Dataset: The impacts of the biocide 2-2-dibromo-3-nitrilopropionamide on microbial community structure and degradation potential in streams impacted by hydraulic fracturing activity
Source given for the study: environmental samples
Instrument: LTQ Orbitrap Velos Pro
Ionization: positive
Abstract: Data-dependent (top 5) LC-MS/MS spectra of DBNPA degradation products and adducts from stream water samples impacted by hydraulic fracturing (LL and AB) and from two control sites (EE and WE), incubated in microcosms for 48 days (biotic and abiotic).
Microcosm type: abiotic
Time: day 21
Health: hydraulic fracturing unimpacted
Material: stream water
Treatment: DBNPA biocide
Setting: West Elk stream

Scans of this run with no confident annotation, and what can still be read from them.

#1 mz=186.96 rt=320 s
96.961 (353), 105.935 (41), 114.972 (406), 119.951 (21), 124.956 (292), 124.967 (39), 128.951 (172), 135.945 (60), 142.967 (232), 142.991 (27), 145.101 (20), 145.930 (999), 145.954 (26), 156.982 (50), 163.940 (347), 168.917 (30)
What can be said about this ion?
Reads as inorganic or metal-containing ion. Confidence 0.80.

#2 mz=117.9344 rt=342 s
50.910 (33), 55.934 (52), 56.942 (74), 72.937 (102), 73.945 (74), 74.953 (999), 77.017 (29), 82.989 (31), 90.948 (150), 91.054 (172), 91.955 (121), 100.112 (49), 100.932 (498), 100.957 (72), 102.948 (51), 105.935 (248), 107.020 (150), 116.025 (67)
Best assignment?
Reads as inorganic or metal-containing ion. Confidence 0.80.

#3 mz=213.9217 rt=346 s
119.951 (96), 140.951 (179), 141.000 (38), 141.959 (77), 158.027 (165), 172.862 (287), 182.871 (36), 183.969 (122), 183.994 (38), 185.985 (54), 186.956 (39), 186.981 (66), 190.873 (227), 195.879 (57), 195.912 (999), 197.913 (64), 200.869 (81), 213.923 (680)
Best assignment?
Reads as inorganic or metal-containing ion. Confidence 0.80.

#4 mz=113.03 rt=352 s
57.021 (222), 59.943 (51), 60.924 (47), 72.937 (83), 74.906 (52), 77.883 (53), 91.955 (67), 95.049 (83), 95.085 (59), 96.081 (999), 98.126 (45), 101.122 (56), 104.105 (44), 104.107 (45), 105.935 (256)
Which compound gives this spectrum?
No confident match or formula.

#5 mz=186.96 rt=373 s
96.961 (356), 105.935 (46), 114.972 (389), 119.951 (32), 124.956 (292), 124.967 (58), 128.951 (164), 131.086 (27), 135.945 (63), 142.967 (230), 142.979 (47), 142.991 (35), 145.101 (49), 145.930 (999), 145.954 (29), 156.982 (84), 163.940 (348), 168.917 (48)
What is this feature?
Reads as inorganic or metal-containing ion. Confidence 0.80.

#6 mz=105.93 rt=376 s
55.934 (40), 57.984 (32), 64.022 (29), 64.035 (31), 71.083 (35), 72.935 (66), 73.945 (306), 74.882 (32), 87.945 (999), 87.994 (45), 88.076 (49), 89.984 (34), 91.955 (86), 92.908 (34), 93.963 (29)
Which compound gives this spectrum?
Reads as inorganic or metal-containing ion. Confidence 0.80.

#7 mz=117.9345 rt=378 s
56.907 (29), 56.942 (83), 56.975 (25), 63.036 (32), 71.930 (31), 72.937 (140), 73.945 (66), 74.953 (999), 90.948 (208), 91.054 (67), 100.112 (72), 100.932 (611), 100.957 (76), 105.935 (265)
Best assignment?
Reads as inorganic or metal-containing ion. Confidence 0.80.

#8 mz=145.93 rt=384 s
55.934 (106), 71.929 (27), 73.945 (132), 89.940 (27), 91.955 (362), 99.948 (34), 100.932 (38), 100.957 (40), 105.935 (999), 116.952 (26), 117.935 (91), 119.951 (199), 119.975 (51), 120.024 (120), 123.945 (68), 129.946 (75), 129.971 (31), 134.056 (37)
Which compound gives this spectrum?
Reads as inorganic or metal-containing ion. Confidence 0.80.

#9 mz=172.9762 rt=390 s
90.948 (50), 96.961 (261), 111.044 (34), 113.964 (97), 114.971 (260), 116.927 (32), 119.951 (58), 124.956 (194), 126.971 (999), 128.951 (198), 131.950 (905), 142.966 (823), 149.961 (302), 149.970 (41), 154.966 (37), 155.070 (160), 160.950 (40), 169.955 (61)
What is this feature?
Reads as inorganic or metal-containing ion. Confidence 0.80.

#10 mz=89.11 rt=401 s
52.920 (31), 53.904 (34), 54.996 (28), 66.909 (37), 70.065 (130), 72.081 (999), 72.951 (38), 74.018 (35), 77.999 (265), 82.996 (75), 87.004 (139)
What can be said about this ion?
Unknown.

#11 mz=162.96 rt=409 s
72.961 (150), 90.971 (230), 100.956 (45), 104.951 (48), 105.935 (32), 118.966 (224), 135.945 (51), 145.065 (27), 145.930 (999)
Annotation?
Reads as inorganic or metal-containing ion. Confidence 0.80.

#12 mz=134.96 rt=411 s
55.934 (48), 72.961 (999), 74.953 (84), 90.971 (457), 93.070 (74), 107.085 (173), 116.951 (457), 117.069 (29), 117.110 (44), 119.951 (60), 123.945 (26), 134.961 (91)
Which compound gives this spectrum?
Reads as inorganic or metal-containing ion. Confidence 0.80.

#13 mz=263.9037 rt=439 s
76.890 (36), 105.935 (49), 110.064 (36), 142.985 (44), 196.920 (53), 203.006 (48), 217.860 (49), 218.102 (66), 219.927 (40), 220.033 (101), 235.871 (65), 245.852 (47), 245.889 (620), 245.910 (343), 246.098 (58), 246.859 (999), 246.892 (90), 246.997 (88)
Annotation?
Reads as inorganic or metal-containing ion. A better scan would help confirm this. Confidence 0.56.

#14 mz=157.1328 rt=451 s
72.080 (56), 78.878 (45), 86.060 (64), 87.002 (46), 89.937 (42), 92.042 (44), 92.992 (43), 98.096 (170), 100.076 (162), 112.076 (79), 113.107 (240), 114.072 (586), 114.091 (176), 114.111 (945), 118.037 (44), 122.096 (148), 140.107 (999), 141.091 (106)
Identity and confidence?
Small ions: 113.107 C6H13N2+, 98.096 C6H12N+, 86.060 C4H8NO+, 72.080 C4H10N+.

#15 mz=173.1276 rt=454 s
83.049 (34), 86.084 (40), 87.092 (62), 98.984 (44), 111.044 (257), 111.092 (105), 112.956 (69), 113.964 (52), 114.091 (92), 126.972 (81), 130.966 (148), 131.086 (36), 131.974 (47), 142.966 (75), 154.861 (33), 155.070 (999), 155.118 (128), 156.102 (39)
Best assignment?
Small ions: 111.092 C6H11N2+, 87.092 C4H11N2+.

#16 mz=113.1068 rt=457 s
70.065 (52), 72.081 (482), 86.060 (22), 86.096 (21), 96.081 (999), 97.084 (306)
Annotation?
Small ions: 96.081 C6H10N+, 72.081 C4H10N+, 70.065 C4H8N+.

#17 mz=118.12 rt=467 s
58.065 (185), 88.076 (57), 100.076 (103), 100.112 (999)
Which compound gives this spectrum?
Small ions: 58.065 C3H8N+.

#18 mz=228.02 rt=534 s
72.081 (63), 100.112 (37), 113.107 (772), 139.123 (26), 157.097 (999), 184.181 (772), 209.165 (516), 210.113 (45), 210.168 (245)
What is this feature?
No confident match or formula.

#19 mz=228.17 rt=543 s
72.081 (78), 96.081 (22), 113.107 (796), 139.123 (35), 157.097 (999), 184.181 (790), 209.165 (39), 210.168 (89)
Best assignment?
Small ions: 113.107 C6H13N2+, 72.081 C4H10N+.

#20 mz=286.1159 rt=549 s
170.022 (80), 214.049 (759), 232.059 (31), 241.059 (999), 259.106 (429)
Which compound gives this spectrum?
No annotation.

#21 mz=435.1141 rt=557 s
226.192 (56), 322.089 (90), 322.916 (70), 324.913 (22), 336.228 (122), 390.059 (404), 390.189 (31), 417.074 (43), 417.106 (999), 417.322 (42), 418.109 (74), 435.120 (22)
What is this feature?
No annotation.

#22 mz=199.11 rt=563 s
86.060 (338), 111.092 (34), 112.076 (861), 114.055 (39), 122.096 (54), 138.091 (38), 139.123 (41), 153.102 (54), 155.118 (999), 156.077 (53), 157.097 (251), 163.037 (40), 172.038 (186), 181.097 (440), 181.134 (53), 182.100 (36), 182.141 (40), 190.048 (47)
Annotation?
Unknown.

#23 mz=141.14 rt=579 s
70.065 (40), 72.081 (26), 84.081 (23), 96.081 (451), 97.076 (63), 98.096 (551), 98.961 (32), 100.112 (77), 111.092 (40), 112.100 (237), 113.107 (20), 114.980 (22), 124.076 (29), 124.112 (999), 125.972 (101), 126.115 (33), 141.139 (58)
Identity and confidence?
Small ions: 124.112 C8H14N+, 100.112 C6H14N+, 98.096 C6H12N+, 97.076 C5H9N2+, 96.081 C6H10N+.

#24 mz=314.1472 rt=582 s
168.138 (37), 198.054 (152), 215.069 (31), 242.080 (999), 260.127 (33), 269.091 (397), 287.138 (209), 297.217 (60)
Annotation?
Unassigned.

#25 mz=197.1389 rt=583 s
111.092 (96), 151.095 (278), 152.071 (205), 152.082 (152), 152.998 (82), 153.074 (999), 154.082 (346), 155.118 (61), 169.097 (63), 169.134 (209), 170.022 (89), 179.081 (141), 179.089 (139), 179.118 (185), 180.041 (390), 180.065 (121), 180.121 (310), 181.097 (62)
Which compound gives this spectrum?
Small ions: 111.092 C6H11N2+.
